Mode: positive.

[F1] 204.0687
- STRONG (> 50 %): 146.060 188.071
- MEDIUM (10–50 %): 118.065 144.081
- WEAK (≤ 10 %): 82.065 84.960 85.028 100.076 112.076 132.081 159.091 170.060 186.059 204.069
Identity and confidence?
Probably not a sample metabolite as such: calcium adduct ion, CaC10H14NO+. RT = 1.0 min

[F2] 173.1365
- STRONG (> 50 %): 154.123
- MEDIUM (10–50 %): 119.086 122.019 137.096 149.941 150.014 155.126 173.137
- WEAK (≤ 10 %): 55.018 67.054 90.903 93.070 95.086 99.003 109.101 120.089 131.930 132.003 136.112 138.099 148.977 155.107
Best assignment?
[M+H]+ of C9H17NO2, probably gabapentin, NCC1(CC(=O)O)CCCCC1. Likely class: Carboxylic acids and derivatives. What was isolated is the M+1 isotope of that ion. RT = 1.2 min

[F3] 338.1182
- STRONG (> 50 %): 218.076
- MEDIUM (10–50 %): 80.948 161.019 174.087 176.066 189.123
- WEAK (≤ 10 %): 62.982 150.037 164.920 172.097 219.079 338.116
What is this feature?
Mass differences fit C6H10O5 to 176.066. Low-mass fragments fit 174.087 C6H12N3O3+. RT = 0.5 min

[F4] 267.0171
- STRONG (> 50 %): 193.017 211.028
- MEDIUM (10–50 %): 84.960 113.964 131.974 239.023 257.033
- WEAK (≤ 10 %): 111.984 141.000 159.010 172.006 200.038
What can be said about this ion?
Mass differences fit CO to 239.023, C2H2O3 to 193.017. RT = 1.2 min

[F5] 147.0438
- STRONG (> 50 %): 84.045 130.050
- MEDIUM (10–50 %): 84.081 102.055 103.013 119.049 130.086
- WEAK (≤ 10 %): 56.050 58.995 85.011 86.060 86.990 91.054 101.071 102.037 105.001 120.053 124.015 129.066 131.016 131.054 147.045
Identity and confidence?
Mass differences fit CO to 119.049. Low-mass fragments fit 91.054 C7H7+, 84.081 C5H10N+, 84.045 C4H6NO+. RT = 0.4 min

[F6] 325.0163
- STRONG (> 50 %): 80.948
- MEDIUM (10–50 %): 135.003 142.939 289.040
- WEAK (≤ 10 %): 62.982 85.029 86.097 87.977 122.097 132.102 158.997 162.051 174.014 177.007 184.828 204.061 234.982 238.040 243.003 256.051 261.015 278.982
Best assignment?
Mass differences fit HCl to 289.040. Low-mass fragments fit 86.097 C5H12N+. RT = 0.4 min

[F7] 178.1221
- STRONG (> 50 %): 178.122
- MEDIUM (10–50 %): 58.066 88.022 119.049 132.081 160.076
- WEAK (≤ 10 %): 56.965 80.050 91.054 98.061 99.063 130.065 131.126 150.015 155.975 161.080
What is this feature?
Tentative composition C11H16NO+. RT = 0.6 min.
Possible structures for C11H16NO [M]+ (probability): (2-formylphenyl)methyl-trimethylazanium, C[N+](C)(C)Cc1ccccc1C=O, p=23% | trimethyl(phenacyl)azanium, C[N+](C)(C)CC(=O)c1ccccc1, p=7% | none of these, p=70%
Peaks: 178.122 C11H16NO+ (precursor) | 132.081 C9H10N+ loss of C2H6O | 130.065 C9H8N+ loss of C2H8O | 119.049 C8H7O+ loss of C3H9N | 98.061 C5H8NO+ loss of C6H8 | 91.054 C7H7+ loss of C4H9NO | 80.050 C5H6N+ loss of C6H10O | 58.066 C3H8N+

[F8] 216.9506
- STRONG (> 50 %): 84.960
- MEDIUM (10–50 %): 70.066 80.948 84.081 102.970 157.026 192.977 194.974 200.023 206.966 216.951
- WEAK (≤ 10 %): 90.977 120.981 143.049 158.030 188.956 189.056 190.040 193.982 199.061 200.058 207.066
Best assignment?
Likely inorganic or metal-containing ion. RT = 0.2 min

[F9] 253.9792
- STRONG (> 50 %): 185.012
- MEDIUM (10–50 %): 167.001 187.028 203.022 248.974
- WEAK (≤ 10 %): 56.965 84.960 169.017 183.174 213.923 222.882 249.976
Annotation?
Likely metal adduct ion. RT = 1.0 min

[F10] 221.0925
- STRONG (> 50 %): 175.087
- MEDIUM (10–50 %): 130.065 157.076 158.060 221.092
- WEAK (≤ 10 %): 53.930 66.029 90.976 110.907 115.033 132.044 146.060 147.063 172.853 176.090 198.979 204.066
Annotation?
Tentatively Oxindolylalanine, NC(CC1C(=O)Nc2ccccc21)C(=O)O (C11H12N2O3, [M+H]+). Likely class: Indoles and derivatives. RT = 1.1 min.
Possible structures for C11H12N2O3 [M+H]+ (probability): Oxindolylalanine, NC(CC1C(=O)Nc2ccccc21)C(=O)O, p=64% | O=C(O)C1CC2c3ccccc3NOC2N1, p=4% | 2-(3-amino-2-oxo-3,4-dihydro-1H-quinolin-4-yl)acetic acid, NC1C(=O)Nc2ccccc2C1CC(=O)O, p=4% | O=C(O)C1CC2(O)c3ccccc3NC2N1, p=3% | none of these, p=25%
Peaks: 221.092 C11H13N2O3+ (precursor) | 175.087 C10H11N2O+ loss of CH2O2 | 158.060 C10H8NO+ loss of CH5NO2 | 157.076 C10H9N2+ loss of CH2O2 + H2O | 132.044 C8H6NO+ loss of C3H7NO2 | 130.065 C9H8N+ loss of C2H5NO3

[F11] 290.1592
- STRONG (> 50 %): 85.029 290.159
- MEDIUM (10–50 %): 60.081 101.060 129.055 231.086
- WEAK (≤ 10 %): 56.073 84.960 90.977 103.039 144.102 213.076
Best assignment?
A weak lead: CAR 6:1;O2, C13H23NO6, [M+H]+. RT = 0.7 min.
Peaks: 290.159 C13H24NO6+ (precursor) | 231.086 C10H15O6+ loss of C3H9N | 144.102 C7H14NO2+ | 129.055 C6H9O3+ | 103.039 C4H7O3+ | 101.060 C5H9O2+ | 85.029 C4H5O2+ | 60.081 C3H10N+

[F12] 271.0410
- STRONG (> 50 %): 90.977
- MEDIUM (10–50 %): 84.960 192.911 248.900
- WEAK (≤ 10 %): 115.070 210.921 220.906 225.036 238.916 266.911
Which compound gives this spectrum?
Likely inorganic or metal-containing ion. RT = 1.2 min

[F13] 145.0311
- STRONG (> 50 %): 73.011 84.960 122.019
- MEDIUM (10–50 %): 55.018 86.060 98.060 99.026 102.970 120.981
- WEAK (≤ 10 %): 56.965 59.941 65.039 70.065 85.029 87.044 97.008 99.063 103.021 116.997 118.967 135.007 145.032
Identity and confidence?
Tentative composition C6H9O2S+. This spectrum alone may not be enough to confirm it. Some main peaks are unassigned, so the spectrum may be mixed. RT = 0.5 min

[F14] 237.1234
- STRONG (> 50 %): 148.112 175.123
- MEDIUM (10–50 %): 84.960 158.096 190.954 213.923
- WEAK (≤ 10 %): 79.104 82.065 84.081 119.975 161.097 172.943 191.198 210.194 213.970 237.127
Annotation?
Tentative composition C12H17N2O3+. Another ion of the same compound would help confirm this. RT = 0.9 min.
Peaks: 175.123 C11H15N2+ loss of CH2O3 | 158.096 C11H12N+ loss of CH5NO3 | 148.112 C10H14N+ loss of C2H3NO3 | 84.081 C5H10N+ | 82.065 C5H8N+

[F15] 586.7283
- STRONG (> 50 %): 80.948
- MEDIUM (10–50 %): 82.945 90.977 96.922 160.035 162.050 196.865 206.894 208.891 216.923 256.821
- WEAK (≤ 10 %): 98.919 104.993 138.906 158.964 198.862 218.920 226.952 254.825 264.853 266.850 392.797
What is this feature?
Likely inorganic or metal-containing ion. RT = 0.3 min

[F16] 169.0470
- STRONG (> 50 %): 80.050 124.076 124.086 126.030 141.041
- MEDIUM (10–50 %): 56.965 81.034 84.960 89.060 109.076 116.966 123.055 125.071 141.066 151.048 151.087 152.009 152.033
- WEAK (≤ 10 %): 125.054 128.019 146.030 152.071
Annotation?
Tentative composition C6H10NaO4+. This spectrum alone may not be enough to confirm it. RT = 0.5 min

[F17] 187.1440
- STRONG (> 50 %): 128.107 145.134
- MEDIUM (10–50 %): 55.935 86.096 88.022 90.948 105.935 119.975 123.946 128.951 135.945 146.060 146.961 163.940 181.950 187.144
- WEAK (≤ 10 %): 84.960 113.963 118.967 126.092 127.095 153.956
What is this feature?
The ion is C9H19N2O2+. A better scan would help confirm this. Some main peaks are unassigned, so the spectrum may be mixed. RT = 1.0 min

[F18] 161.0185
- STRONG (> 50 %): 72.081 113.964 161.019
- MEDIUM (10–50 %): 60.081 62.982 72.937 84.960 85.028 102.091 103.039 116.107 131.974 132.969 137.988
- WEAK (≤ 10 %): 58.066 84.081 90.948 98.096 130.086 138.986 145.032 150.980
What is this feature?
No annotation. RT = 0.5 min

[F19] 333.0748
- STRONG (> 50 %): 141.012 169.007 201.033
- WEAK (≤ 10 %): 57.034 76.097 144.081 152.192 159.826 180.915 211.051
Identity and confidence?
[M+H]+ of C12H16N2O7S, probably COC(=O)Cc1cn(C2OC(CO)C(O)C2O)c(=S)[nH]c1=O. Likely class: Pyrimidine nucleosides. RT = 1.2 min.
Possible structures (probability): COC(=O)Cc1cn(C2OC(CO)C(O)C2O)c(=S)[nH]c1=O as [M+H]+, p=73% | COC(=O)CSc1[nH]c(=O)cc[n+]1C1OC(CO)C(O)C1O as [M+H]+, p=4% | none of these, p=23%
Peaks: 201.033 C7H9N2O3S+ (piece *n1cc(CC(=O)OC)c(=O)[nH]c1=S) | 169.007 C6H5N2O2S+ | 141.012 C5H5N2OS+

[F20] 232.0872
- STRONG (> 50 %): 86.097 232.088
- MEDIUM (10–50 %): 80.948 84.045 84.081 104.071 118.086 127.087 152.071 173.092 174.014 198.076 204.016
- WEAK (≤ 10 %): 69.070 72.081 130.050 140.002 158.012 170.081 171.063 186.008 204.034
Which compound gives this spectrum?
Low-mass fragments fit 173.092 C7H13N2O3+, 170.081 C8H12NO3+, 127.087 C6H11N2O+. RT = 0.4 min

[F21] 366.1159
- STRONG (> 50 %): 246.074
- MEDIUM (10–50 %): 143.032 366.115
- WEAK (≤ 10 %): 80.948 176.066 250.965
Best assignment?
Tentative composition C15H21NNaO8+. RT = 0.5 min.
Peaks: 366.115 C15H21NNaO8+ (precursor) | 246.074 C11H13NNaO4+ | 143.032 C4H8NaO4+

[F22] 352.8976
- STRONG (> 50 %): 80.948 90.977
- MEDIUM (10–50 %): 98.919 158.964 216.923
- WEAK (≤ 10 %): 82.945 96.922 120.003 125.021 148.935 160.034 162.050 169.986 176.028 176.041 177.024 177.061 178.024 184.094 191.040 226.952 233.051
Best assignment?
Likely inorganic or metal-containing ion. RT = 0.3 min

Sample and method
Species: Homo sapiens
Mass spectrometer: Q Exactive
Preparation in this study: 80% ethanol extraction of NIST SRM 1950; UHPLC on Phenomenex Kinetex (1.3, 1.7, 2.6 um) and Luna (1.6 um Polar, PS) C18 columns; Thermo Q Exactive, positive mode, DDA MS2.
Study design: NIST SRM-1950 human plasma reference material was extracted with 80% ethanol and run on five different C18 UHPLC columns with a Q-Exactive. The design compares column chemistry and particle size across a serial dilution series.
Run details: extract: 80% ethanol; material: serum (NIST SRM 1950); dose: dilution factor 1; method: Kinetex 2.6 um C18
Title: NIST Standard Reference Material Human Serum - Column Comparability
